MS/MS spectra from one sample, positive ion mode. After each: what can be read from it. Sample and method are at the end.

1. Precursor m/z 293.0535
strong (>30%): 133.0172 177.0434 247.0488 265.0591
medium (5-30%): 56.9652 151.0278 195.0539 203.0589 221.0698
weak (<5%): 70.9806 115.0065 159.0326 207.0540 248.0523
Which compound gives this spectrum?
Reads as calcium adduct ion (CaC9H17O8+). Confidence 0.74. It comes off at 0.5 min.

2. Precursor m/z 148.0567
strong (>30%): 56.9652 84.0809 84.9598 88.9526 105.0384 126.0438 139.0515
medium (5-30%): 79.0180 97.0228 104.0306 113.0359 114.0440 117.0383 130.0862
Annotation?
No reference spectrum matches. No formula scored well. It comes off at 0.6 min.

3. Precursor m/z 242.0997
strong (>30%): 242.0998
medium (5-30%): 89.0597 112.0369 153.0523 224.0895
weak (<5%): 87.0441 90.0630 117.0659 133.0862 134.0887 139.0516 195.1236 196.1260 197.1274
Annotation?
[M+Na]+ of C9H17NO5; best candidate, uncertain: pantothenic acid, CC(C)(CO)C(O)C(=O)NCCC(=O)O. Confidence 0.58. It comes off at 0.6 min.
Peak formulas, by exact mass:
242.0998 = precursor
224.0895 = C9H15NNaO4+
153.0523 = C6H10NaO3+
112.0369 = C3H7NNaO2+
89.0597 = C4H9O2+
87.0441 = C4H7O2+
Structure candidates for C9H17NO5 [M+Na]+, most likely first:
pantothenic acid, CC(C)(CO)C(O)C(=O)NCCC(=O)O 58%
not listed 42%

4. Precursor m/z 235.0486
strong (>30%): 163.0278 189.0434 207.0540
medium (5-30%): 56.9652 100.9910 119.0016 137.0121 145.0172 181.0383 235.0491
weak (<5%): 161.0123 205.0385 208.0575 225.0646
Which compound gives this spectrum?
Reads as metal adduct ion. Confidence 0.90. It comes off at 0.4 min.

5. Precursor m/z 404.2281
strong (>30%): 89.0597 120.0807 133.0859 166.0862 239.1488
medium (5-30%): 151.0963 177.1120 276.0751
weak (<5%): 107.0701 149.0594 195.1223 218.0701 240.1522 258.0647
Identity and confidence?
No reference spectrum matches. Ranked ion formulas (unconfirmed): C19H34NO8+ (score 0.86, explains 85%). Top candidate: [M+NH4]+ of C19H30O8. Under C19H34NO8+: fragment formulas: 239.1488 C10H23O6+, 195.1223 C8H19O5+, 177.1120 C8H17O4+, 166.0862 C9H12NO2+, 151.0963 C6H15O4+, 89.0597 C4H9O2+. It comes off at 0.6 min.

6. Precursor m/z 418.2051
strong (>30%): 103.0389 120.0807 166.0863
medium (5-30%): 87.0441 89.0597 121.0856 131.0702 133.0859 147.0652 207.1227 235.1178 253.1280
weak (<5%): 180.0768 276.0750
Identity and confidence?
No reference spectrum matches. Ranked ion formulas (unconfirmed): C19H32NO9+ (score 0.16, explains 90%). By mass alone: 120.0807 C8H10N+, 103.0389 C4H7O3+, 89.0597 C4H9O2+, 87.0441 C4H7O2+. It comes off at 0.5 min.

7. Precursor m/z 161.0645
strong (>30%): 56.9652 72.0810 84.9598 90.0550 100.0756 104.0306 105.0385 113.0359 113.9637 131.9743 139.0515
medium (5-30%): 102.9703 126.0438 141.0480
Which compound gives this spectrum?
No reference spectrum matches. No formula scored well. It comes off at 0.6 min.

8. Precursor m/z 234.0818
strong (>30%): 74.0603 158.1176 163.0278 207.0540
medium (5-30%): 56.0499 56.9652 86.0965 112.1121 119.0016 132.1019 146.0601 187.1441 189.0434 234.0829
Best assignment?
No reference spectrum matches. No formula scored well. By mass alone: 56.0499 C3H6N+. It comes off at 0.5 min.

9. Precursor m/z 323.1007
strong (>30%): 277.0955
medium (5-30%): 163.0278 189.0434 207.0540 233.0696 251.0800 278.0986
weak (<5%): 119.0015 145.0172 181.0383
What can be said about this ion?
Reads as metal adduct ion. Confidence 0.51. It comes off at 0.6 min.

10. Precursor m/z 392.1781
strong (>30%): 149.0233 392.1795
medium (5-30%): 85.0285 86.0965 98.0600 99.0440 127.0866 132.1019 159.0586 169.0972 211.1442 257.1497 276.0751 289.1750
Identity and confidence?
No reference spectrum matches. No formula scored well. By mass alone: 132.1019 C6H14NO2+, 98.0600 C5H8NO+, 86.0965 C5H12N+, 85.0285 C4H5O2+. It comes off at 0.6 min.

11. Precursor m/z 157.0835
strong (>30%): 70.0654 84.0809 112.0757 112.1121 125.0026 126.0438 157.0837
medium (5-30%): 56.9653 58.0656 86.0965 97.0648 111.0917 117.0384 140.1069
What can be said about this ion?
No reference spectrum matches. No formula scored well. By mass alone: 112.0757 C6H10NO+, 111.0917 C6H11N2+, 84.0809 C5H10N+. It comes off at 0.5 min.

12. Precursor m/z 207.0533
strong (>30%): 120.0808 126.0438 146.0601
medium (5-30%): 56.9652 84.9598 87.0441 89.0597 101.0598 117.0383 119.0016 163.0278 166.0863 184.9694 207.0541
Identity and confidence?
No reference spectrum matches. No formula scored well. By mass alone: 101.0598 C5H9O2+, 89.0597 C4H9O2+, 87.0441 C4H7O2+. It comes off at 0.5 min.

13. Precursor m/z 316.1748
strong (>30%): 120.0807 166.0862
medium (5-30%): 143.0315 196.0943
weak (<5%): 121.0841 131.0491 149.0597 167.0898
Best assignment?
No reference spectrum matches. Ranked ion formulas (unconfirmed): C15H26NO6+ (score 0.81, explains 81%). Under C15H26NO6+: main product ions: 166.0862 C9H12NO2+, 120.0807 C8H10N+. It comes off at 0.4 min.

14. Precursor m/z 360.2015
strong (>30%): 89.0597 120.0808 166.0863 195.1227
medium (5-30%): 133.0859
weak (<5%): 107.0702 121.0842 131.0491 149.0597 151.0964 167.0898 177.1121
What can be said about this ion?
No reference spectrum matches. Ranked ion formulas (unconfirmed): C17H30NO7+ (score 0.89, explains 91%). Under C17H30NO7+: fragments: 195.1227 C8H19O5+, 166.0863 C9H12NO2+, 89.0597 C4H9O2+. It comes off at 0.5 min.

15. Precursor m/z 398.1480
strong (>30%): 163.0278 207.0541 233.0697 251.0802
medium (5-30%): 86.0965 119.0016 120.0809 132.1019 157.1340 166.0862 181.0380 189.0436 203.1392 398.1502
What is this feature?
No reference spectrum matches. No formula scored well. By mass alone: 157.1340 C8H17N2O+, 132.1019 C6H14NO2+, 120.0809 C8H10N+, 86.0965 C5H12N+. It comes off at 0.5 min.

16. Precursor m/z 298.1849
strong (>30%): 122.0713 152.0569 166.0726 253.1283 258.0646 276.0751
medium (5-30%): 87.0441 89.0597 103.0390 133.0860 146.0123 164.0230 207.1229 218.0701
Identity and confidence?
Best ion formula, uncertain: C12H28NO7+. This scan alone may not settle the call. It comes off at 0.5 min.

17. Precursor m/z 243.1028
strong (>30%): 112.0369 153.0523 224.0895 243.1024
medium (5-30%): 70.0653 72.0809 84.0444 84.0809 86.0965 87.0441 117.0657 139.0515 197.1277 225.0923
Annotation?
[M+Na]+ of C9H17NO5; best candidate, uncertain: pantothenic acid, CC(C)(CO)C(O)C(=O)NCCC(=O)O. The selected precursor is its M+1 isotope peak. Confidence 0.70. It comes off at 0.5 min.

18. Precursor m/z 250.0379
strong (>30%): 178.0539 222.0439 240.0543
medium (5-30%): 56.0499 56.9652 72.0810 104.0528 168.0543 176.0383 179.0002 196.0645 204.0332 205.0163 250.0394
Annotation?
Reads as calcium adduct ion (CaC10H12NO4+). Confidence 0.94. It comes off at 0.5 min.

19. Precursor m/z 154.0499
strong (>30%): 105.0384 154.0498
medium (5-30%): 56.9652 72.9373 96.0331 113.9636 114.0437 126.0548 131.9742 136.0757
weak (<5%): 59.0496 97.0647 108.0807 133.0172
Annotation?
Best ion formula, uncertain: C7H8NO3+. It comes off at 0.6 min.

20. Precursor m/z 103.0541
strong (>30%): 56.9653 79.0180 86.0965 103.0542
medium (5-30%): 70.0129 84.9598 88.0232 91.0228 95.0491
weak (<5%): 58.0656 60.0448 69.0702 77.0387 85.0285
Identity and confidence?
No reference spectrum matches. No formula scored well. It comes off at 0.5 min.

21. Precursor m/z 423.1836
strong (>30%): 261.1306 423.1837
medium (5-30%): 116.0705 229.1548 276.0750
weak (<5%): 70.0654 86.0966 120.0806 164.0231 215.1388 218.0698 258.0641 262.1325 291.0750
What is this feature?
Likely formula C16H32O11 ([M+Na]+, ion C16H32NaO11+). This ion alone may not settle the call. Confidence 0.83. It comes off at 0.6 min.
Peak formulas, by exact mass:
423.1837 = precursor
261.1306 = C10H22NaO6+

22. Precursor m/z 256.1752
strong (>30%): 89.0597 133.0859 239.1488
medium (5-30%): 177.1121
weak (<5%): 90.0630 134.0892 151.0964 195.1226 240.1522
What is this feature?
Likely pentaethylene glycol, OCCOCCOCCOCCOCCO or a close isomer (C10H22O6, [M+NH4]+). Class: Organooxygen compounds. Confidence 0.75. It comes off at 0.6 min.
Peak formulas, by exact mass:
239.1488 = C10H23O6+
177.1121 = C8H17O4+
151.0964 = C6H15O4+
89.0597 = C4H9O2+
Structure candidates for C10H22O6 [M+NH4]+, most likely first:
pentaethylene glycol, OCCOCCOCCOCCOCCO 46%
not listed 54%

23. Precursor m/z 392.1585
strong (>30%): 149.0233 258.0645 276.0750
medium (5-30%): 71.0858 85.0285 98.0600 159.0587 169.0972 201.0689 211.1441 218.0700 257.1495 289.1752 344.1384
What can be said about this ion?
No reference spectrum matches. No formula scored well. By mass alone: 98.0600 C5H8NO+, 85.0285 C4H5O2+, 71.0858 C5H11+. It comes off at 0.6 min.

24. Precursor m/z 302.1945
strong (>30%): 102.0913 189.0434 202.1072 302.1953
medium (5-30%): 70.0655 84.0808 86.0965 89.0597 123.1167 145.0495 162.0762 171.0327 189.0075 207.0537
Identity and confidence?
Likely formula C15H27NO5 ([M+H]+, ion C15H28NO5+). Confidence 0.81. It comes off at 0.6 min.
Peak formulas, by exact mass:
302.1953 = precursor
202.1072 = C9H16NO4+
162.0762 = C6H12NO4+
145.0495 = C6H9O4+
123.1167 = C9H15+
102.0913 = C5H12NO+
89.0597 = C4H9O2+
86.0965 = C5H12N+
84.0808 = C5H10N+
70.0655 = C4H8N+
Structure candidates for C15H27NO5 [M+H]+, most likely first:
CC1(C)CC(O)CC(C)(C)N1CCOC(=O)CCC(=O)O 23%
CC1(C)CC(OC(=O)CCC(=O)O)CC(C)(C)N1CCO 17%
not listed 60%

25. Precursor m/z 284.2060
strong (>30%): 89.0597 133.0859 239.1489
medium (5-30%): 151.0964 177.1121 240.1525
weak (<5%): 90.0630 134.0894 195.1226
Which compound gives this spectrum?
[M+NH4]+ of C12H26O6; best candidate, uncertain: 3,6,9,12,15-Pentaoxaheptadecan-1-ol, CCOCCOCCOCCOCCOCCO. Class: Organooxygen compounds. Confidence 0.55. It comes off at 0.6 min.
Peak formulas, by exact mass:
239.1489 = C10H23O6+
195.1226 = C8H19O5+
151.0964 = C6H15O4+
89.0597 = C4H9O2+
Structure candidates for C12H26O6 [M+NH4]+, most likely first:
3,6,9,12,15-Pentaoxaheptadecan-1-ol, CCOCCOCCOCCOCCOCCO 55%
not listed 45%

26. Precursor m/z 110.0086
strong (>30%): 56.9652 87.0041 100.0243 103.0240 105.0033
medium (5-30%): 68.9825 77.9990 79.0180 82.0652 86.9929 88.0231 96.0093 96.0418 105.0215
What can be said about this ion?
Reads as magnesium adduct ion (MgC3H4NO2+). Confidence 0.82. It comes off at 0.5 min.

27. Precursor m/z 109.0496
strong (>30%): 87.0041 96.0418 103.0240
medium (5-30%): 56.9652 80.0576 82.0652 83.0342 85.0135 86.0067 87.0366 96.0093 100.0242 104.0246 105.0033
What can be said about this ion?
Reads as magnesium adduct ion (MgC5H9O+). Confidence 0.75. It comes off at 0.5 min.

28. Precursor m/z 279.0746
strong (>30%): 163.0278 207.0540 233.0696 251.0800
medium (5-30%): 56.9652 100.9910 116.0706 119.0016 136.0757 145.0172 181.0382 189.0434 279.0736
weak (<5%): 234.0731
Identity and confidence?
Reads as metal adduct ion. Confidence 0.60. It comes off at 0.5 min.

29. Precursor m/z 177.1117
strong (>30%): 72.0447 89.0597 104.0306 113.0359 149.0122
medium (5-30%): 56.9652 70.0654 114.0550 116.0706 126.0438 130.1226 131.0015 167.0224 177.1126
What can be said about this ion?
Best ion formula, uncertain: C8H17O4+. Some main peaks are unassigned, so the spectrum may be mixed. It comes off at 0.4 min.

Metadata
Organism or sample type: Homo sapiens
MS platform: Q Exactive
Study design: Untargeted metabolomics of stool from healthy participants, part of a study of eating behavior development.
This injection: clinical group: healthy; method: C18 RP-UHPLC, Q Exactive, positive mode; extract: ethanol-water (9:1); material: stool
Data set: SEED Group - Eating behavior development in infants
Tags: Metabolomics
